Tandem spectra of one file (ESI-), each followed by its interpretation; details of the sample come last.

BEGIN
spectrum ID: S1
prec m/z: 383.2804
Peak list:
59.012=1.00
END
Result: Likely formula C22H40O5 ([M-H]-, ion C22H39O5-). CE 27.5.

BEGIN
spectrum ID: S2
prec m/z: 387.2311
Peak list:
59.012=0.50
71.013=0.05
72.020=0.06
87.044=0.20
141.016=0.08
155.143=0.05
263.240=0.09 (C18H31O- loss of C3H5ClO3)
289.256=0.06
307.264=1.00 (C20H35O2- loss of CHClO2)
308.269=0.10
351.255=0.08 (C21H35O4- loss of HCl)
END
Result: Tentative composition C21H36ClO4-. Confidence 0.80. CE 27.5.

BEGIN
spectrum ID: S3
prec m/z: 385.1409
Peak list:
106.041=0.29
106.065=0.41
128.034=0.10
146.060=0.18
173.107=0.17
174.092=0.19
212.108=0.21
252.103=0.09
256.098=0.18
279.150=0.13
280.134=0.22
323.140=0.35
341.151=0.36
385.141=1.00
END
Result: Likely formula C20H22N2O6 ([M-H]-, ion C20H21N2O6-). CE 27.5.

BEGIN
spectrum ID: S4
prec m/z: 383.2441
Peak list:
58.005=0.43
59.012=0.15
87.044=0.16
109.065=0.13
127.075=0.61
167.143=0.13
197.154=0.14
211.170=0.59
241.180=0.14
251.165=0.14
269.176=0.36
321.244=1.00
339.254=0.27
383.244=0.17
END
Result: Likely formula C21H36O6 ([M-H]-, ion C21H35O6-). CE 27.5.

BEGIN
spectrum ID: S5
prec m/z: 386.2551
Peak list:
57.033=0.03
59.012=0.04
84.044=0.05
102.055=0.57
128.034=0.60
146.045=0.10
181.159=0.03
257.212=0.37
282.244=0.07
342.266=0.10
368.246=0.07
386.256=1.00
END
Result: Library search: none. No confident formula. Precursor loses H2O to 368.246, CO2 to 342.266, C5H7NO3 to 257.212. CE 27.5.

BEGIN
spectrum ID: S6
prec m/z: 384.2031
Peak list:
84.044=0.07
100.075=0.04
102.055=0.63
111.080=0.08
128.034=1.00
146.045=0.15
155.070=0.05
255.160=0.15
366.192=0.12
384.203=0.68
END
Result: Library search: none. No confident formula. Precursor loses H2O to 366.192, C5H7NO3 to 255.160. CE 27.5.

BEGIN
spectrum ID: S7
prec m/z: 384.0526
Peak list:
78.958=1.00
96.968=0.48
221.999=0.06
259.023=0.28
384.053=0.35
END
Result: Reads as inorganic or metal-containing ion. Confidence 0.65. CE 27.5.

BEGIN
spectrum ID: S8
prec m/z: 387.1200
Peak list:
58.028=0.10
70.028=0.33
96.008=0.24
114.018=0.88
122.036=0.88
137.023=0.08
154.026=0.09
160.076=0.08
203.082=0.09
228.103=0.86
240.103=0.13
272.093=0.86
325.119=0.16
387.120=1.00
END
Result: Tentative composition C19H19N2O7-. CE 27.5.

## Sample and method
Organism listed for the study: Marchantia polymorpha
MS platform: Q Exactive
Title: Reference metabolome of Marchantia polymorpha, several tissues, redundant spectra removed
